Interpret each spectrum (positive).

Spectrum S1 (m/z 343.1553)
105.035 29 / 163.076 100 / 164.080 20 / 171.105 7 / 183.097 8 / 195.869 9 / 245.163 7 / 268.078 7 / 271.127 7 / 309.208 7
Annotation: Composition C20H23O5+; not identified further. RT = 2.5 min

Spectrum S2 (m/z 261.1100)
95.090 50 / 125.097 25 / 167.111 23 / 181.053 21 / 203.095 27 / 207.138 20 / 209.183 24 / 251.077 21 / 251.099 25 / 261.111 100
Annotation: Tentative composition C13H18NaO4+. Another ion of the same compound would help confirm this. Much of the strong signal is not assigned to this ion. RT = 2.6 min

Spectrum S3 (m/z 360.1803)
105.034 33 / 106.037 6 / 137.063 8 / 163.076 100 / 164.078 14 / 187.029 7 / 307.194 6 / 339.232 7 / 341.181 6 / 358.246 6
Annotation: Composition C20H26NO5+; not identified further. A better scan would help confirm this. RT = 2.6 min

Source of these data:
Organism: Homo sapiens
Instrument: maXis
Preparation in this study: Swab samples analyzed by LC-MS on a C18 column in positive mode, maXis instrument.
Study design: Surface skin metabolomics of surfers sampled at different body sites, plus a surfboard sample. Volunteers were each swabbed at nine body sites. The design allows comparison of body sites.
Method: C18 column, positive mode, maXis
Material: skin swab, foot
Title: Surferbiome London
